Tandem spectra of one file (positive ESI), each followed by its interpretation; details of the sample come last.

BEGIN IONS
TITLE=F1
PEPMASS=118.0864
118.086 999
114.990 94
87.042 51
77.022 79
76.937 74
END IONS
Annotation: Tentative composition C5H12NO2+. RT = 541 s

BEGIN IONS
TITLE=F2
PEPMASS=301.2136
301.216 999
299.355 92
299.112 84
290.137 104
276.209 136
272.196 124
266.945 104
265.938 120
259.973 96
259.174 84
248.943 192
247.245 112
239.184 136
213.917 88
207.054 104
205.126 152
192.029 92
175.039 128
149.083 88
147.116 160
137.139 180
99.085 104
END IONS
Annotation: The ion is C18H30NaO2+. This ion alone may not settle the call. Some main peaks are unassigned, so the spectrum may be mixed. RT = 537 s

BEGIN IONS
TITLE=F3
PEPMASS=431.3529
413.328 106
409.315 79
397.908 90
396.861 73
372.825 84
332.906 65
314.877 82
303.992 71
300.911 60
296.878 60
275.275 68 C20H35+
273.804 87
243.862 65
228.023 82
227.076 71
180.019 65
172.995 60
151.076 999 C9H11O2+
136.081 98
128.950 68
123.081 122 C8H11O+
85.028 65 C4H5O2+
END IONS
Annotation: Tentative composition C28H47O3+. RT = 543 s

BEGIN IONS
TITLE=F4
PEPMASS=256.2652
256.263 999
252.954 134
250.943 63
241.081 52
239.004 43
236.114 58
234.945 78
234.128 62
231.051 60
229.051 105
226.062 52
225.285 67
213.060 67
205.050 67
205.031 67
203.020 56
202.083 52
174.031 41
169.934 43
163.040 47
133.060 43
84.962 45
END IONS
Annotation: Tentative composition C16H34NO+. A better scan would help confirm this. RT = 546 s

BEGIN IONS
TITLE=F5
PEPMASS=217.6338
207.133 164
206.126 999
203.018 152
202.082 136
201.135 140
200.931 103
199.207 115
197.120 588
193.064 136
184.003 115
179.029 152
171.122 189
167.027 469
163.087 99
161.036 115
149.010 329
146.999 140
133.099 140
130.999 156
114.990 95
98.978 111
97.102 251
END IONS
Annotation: Not annotated. RT = 533 s

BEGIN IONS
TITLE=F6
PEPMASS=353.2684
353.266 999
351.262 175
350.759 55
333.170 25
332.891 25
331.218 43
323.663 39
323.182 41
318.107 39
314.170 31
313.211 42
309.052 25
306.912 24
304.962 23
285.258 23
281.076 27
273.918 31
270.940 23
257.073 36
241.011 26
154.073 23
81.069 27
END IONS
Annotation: Tentative composition C19H38NaO4+. This ion alone may not settle the call. RT = 560 s

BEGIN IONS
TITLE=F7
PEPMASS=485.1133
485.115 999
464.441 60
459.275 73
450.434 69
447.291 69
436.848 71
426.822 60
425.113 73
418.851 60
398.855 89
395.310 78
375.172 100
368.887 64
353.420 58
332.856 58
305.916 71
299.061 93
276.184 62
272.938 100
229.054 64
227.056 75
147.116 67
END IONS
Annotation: Tentative composition C23H21F3N2NaO3S+. This ion alone may not settle the call. RT = 548 s

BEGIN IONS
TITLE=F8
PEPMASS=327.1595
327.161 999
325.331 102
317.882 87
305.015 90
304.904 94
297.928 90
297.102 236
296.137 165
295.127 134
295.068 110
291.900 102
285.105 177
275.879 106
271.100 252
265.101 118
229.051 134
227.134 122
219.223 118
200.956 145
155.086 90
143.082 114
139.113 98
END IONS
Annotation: Tentative composition C20H23O4+. Some main peaks are unassigned, so the spectrum may be mixed. RT = 545 s

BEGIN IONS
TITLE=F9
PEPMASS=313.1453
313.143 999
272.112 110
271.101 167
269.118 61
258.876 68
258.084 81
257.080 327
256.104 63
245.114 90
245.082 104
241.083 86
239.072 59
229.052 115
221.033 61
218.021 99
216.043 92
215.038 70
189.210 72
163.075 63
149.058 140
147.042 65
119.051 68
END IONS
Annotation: The ion is C19H21O4+. A better scan would help confirm this. RT = 559 s

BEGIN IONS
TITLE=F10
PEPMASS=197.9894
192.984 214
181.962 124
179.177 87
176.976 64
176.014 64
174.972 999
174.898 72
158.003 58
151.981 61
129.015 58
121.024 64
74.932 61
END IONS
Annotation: Reads as inorganic or metal-containing ion. RT = 549 s

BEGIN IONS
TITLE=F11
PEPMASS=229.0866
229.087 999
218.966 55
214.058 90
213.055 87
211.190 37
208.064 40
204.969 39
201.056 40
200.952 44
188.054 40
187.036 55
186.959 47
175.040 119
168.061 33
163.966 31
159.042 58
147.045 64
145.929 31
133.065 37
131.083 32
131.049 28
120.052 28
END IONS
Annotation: Tentative composition C14H13O3+. RT = 552 s

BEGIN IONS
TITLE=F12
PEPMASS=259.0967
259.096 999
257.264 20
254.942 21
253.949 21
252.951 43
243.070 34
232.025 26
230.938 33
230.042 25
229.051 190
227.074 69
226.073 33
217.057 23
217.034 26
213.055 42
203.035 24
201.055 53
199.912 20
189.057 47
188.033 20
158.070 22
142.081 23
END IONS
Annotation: [M+H]+ of C15H14O4; a weak lead is Xanthoxyletin, COc1c2c(cc3oc(=O)ccc13)OC(C)(C)C=C2 or something close to it. RT = 545 s

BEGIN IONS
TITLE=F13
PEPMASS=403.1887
403.189 999 C24H28NaO4+ (precursor)
376.148 32
372.859 28
359.759 49
353.153 32
350.700 40
337.133 44
336.123 38
335.126 666 C19H20NaO4+
334.118 260
331.219 42
323.101 33
321.839 31
319.084 41
282.101 28
231.079 30 C15H12NaO+
221.159 32
220.067 37
185.907 42
181.027 33 C10H6NaO2+
172.968 27
95.089 27
END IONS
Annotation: Ion C24H28NaO4+, likely [M+Na]+ of C24H28O4; structure open. A better scan would help confirm this. RT = 559 s.
Candidates for C24H28O4 [M+Na]+, with the chance of each: 0.23 Ponfolin, C=CC(C)(C)Oc1c2c(c(C(C)(C)C=C)c3oc(=O)ccc13)OC(C)(C)C=C2; 0.03 Clausarin, C=CC(C)(C)c1cc2c(O)c3c(c(C(C)(C)C=C)c2oc1=O)OC(C)(C)C=C3; 0.74 not listed

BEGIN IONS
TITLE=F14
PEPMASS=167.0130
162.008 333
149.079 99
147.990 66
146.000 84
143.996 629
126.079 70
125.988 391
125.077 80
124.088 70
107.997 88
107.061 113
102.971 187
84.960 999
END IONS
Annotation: Reads as inorganic or metal-containing ion. RT = 557 s

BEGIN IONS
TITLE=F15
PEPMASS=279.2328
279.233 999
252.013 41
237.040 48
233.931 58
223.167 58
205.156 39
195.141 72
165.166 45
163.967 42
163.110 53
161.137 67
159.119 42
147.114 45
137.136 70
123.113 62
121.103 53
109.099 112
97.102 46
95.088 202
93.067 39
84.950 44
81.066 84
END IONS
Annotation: The ion is C18H31O2+. RT = 537 s

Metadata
Organism or sample type: Citrus sinensis
MS platform: maXis 4G
Preparation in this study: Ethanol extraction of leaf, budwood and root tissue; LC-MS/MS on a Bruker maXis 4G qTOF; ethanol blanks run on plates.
Genotype: rootstock Swingle
Setting: orchard grove
Disease rating: 5
Material: Budwood
Health: Sick
Extract: ethanol
Strain: Hamlin scion
Study: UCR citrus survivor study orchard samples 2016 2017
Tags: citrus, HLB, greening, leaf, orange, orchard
